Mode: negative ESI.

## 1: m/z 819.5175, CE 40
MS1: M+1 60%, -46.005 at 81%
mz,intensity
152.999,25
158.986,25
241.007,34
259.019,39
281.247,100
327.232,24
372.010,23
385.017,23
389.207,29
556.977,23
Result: Tentative composition C46H76O10P-. RT 11.1 min.

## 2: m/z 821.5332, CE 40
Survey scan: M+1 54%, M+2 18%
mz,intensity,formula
152.994,7,
263.202,7,
279.159,11,C16H23O4-
280.234,7,
281.248,100,C18H33O2-
329.249,35,
386.260,12,C28H34O-•
460.979,9,
491.985,8,
506.992,7,
Result: Likely formula C46H79O10P ([M-H]-, ion C46H78O10P-). Class: Glycerophospholipids. Estimated probability 0.95. RT 11.1 min.

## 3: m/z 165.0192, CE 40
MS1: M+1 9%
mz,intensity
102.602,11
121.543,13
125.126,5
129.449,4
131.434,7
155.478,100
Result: Ion formula C8H5O4-; adduct and structure open. A better scan would help confirm this. Much of the strong signal is not assigned to this ion. RT 11.1 min.

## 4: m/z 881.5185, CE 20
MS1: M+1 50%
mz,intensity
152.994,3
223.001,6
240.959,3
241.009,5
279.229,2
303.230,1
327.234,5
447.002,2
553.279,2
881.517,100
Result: Ion formula C47H78O13P-; adduct and structure open. A better scan would help confirm this. RT 11.2 min.

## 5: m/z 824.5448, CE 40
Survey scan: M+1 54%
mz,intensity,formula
218.083,12,
227.202,37,C14H27O2-
253.217,100,C16H29O2-
254.218,13,
277.217,9,C18H29O2-
279.230,12,
283.247,9,
303.231,32,
329.247,19,C22H33O2-
548.996,11,
Result: Likely formula C44H78NO8P ([M+HCOO]-, ion C45H79NO10P-). Estimated probability 0.81. RT 11.3 min.

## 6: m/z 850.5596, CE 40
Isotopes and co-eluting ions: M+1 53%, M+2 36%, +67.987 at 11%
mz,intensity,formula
148.012,19,
253.216,100,C16H29O2-
254.217,13,
303.225,17,
315.154,13,
324.993,11,
329.248,94,C22H33O2-
356.651,11,
478.286,21,
485.009,19,
Result: Likely the lipid PC 38:6 (C46H80NO8P, [M+HCOO]-). Estimated probability 0.82. RT 11.4 min.

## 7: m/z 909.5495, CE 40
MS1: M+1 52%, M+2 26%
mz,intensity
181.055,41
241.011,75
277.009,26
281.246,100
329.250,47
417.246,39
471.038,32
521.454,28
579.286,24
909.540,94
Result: No confident formula. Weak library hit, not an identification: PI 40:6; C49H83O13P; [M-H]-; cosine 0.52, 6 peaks. RT 11.6 min.

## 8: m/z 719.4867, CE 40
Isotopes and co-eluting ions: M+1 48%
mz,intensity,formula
151.040,13,C8H7O3-
211.205,14,
227.201,63,C14H27O2-
228.206,17,
253.216,13,C16H29O2-
255.231,50,
281.248,100,C18H33O2-
360.002,16,
377.003,16,
389.001,16,
Result: Likely formula C38H73O10P ([M-H]-, ion C38H72O10P-). Class: Glycerophospholipids. A better scan would help confirm this. Estimated probability 0.90. RT 11.6 min.

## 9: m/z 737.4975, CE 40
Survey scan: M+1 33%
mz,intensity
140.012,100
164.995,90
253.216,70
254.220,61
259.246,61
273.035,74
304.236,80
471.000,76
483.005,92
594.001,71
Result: Tentative composition C38H74O11P-. Another ion of the same compound would help confirm this. Much of the strong signal is not assigned to this ion. RT 11.6 min.

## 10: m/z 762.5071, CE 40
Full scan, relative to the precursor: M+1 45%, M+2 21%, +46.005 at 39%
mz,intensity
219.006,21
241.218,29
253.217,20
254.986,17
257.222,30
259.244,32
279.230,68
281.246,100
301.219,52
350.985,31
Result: Tentative composition C43H73NO8P-. Another ion of the same compound would help confirm this. RT 11.7 min.

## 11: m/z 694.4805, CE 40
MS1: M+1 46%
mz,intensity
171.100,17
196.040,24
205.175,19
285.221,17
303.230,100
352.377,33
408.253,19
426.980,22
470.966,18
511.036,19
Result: Tentative composition C39H69NO7P-. A better scan would help confirm this. RT 11.9 min.

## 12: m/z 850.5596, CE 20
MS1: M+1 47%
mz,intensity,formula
255.233,19,
283.243,13,C21H31-
303.231,5,
305.244,4,
327.231,14,C15H36O5P-
790.536,100,C45H77NO8P-
790.620,4,
791.540,12,
826.430,4,
850.564,5,C47H81NO10P- precursor
Result: Tentatively the lipid PC 38:6 (C46H80NO8P, [M+HCOO]-). A better scan would help confirm this. Estimated probability 0.55. RT 11.9 min.

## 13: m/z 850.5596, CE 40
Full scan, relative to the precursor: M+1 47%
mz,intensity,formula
115.041,18,C5H7O3-
255.232,100,C16H31O2-
283.242,35,C21H31-
327.232,32,C22H31O2-
328.245,11,
454.994,12,
474.327,15,
478.294,14,C23H45NO7P-
480.310,11,C30H42NO4-
673.354,17,
Result: Tentatively the lipid PC 38:6 (C46H80NO8P, [M+HCOO]-). Estimated probability 0.59. RT 11.9 min.

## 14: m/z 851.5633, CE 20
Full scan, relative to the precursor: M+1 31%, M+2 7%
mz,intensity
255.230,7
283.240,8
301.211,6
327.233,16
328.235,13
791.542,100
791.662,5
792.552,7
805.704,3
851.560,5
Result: Tentatively the lipid PC 38:6 (C46H80NO8P, [M+HCOO]-). The selected precursor is its M+1 isotope peak. Estimated probability 0.55. RT 11.9 min.

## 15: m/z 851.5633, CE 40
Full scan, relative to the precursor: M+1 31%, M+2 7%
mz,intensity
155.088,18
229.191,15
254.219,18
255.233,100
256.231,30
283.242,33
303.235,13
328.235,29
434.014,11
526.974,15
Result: Tentative composition C47H81NO10P-. The selected precursor is its M+1 isotope peak. RT 11.9 min.

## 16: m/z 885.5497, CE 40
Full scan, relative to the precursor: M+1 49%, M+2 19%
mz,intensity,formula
125.088,12,
137.060,12,C8H9O2-
151.995,15,
223.000,41,C6H8O7P-
281.247,100,C18H33O2-
297.037,19,C9H14O9P-
305.248,56,C20H33O2-
429.986,14,
649.607,13,
885.552,87,C47H82O13P- precursor
Result: Likely the lipid PI 38:4 (C47H83O13P, [M-H]-). Estimated probability 0.86. RT 12.0 min.

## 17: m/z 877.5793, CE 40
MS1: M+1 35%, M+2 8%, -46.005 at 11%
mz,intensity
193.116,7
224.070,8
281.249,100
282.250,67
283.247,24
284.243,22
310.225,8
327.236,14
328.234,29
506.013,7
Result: Tentative composition C49H83NO10P-. The selected precursor is its M+1 isotope peak. RT 12.0 min.

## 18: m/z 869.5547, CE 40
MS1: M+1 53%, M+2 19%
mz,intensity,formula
241.011,50,C6H10O8P-
303.232,82,C20H31O2-
403.260,96,C21H40O5P-
404.273,13,
421.269,17,
521.007,14,
565.327,17,C31H50O7P-
583.329,35,
584.331,15,
869.552,100,C47H82O12P- precursor
Result: Likely formula C47H83O12P ([M-H]-, ion C47H82O12P-). Estimated probability 0.75. RT 12.1 min.

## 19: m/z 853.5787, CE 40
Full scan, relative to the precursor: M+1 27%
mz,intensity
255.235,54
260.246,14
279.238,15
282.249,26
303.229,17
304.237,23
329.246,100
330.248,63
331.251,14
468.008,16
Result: Ion formula C47H83NO10P-; adduct and structure open. The selected precursor is its M+1 isotope peak. RT 12.3 min.

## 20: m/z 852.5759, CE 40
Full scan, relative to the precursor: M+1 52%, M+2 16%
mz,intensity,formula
168.041,10,
224.063,11,
255.232,100,C16H31O2-
259.243,11,C19H31-
281.247,40,
285.222,10,C20H29O-
285.256,14,
303.232,65,C20H31O2-
329.248,96,C22H33O2-
330.250,28,
Result: Tentatively the lipid PC 38:5 (C46H82NO8P, [M+HCOO]-). Estimated probability 0.57. RT 12.3 min.

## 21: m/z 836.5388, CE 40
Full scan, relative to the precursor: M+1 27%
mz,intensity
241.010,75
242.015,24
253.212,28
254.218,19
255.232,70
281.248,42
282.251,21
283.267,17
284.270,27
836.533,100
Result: Ion formula C43H80O13P-; adduct and structure open. The selected precursor is its M+1 isotope peak. RT 12.5 min.

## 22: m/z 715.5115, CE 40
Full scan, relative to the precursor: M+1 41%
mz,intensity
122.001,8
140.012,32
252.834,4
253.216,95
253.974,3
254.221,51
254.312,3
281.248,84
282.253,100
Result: Ion formula C39H73NO8P-; adduct and structure open. The selected precursor is its M+1 isotope peak. Estimated probability 0.98. RT 12.5 min.

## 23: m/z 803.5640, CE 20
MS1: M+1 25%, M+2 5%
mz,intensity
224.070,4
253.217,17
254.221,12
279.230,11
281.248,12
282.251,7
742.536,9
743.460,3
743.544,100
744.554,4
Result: Lipid PC 34:2 (C42H80NO8P, [M+HCOO]-); chains and positions are not fixed. The selected precursor is its M+1 isotope peak. Estimated probability 0.91. RT 12.6 min.

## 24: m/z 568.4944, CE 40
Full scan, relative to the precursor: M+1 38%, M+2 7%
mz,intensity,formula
205.219,22,
237.222,100,C16H29O-
237.292,3,
238.216,65,C15H28NO-
251.235,32,
261.166,4,
280.261,64,
294.279,89,C19H36NO-
474.467,30,C32H60NO-
514.153,3,
Result: Tentative composition C34H66NO5-. Class: Sphingolipids. Estimated probability 0.87. RT 12.6 min.

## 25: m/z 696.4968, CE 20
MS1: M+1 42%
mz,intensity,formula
277.217,100,C18H29O2-
305.247,7,C20H33O2-
306.997,3,
418.272,3,
430.976,2,
436.282,9,C21H43NO6P-
456.252,3,
696.499,19,C39H71NO7P- precursor
Result: Likely formula C39H72NO7P ([M-H]-, ion C39H71NO7P-). Estimated probability 0.99. RT 12.7 min.

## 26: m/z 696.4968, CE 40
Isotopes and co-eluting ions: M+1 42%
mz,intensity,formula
140.009,10,
179.034,9,C9H7O4-
179.180,8,C13H23-
196.036,13,
205.121,7,
233.226,6,
277.217,100,C18H29O2-
278.225,8,
418.275,6,
436.284,12,
Result: Likely formula C39H72NO7P ([M-H]-, ion C39H71NO7P-). Estimated probability 0.77. RT 12.7 min.

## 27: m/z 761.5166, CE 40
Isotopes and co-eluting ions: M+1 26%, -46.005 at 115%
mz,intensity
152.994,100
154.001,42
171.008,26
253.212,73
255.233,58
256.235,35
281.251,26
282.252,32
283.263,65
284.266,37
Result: Ion formula C40H75NO10P-; adduct and structure open. The selected precursor is its M+1 isotope peak. RT 12.7 min.

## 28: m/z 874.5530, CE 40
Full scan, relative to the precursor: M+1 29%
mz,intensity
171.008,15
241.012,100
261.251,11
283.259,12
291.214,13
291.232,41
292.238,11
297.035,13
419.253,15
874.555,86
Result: Likely the lipid PI 37:3 (C46H83O13P, [M-H]-). The selected precursor is its M+1 isotope peak. Estimated probability 0.87. RT 12.7 min.

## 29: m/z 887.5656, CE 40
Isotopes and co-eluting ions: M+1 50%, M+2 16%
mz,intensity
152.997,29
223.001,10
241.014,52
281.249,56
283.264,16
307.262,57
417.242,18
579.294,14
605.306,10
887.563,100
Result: Ion formula C47H84O13P-; adduct and structure open. RT 12.7 min.

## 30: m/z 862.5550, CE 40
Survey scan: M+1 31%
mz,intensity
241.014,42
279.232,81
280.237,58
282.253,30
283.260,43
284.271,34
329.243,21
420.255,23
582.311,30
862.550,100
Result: Ion formula C45H82O13P-; adduct and structure open. The selected precursor is its M+1 isotope peak. RT 12.9 min.

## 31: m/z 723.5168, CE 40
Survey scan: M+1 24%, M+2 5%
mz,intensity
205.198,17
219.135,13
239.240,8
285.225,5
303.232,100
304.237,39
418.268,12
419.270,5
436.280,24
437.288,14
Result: Ion formula C41H73NO7P-; adduct and structure open. The selected precursor is its M+1 isotope peak. RT 12.9 min.

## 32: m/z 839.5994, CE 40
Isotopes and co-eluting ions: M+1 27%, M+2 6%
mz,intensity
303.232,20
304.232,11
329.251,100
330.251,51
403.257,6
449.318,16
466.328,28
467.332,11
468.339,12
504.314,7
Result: Ion formula C47H85NO9P-; adduct and structure open. The selected precursor is its M+1 isotope peak. RT 12.9 min.

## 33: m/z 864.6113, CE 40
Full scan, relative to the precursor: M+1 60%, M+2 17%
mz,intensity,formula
152.997,39,
281.238,20,
283.262,16,C18H35O2-
284.267,20,
285.257,14,C21H33-
329.248,100,C22H33O2-
420.258,13,
422.267,16,C20H41NO6P-
492.347,42,
804.590,20,C47H83NO7P-
Result: Tentatively the lipid PC O-40:6 (C48H86NO7P, [M+HCOO]-). Estimated probability 0.58. RT 13.0 min.

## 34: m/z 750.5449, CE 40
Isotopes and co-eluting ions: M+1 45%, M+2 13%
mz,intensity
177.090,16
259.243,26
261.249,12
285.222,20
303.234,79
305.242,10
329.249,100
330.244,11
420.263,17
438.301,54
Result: Ion formula C43H77NO7P-; adduct and structure open. A better scan would help confirm this. RT 13.0 min.

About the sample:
Acquired on: Agilent 6560 Ion Mobility
Run type: pooled QC
Method: negative mode, DDA, reversed phase lipidomics
Run details: chromatography: Reversed phase; Thermo Hypersil GOLD aQ (100 x 2.1mm,1.9um); material: Kidney
Study: Hypertonic stress promotes intracellular lipid accumulation via glutamine anaplerosis
Accession: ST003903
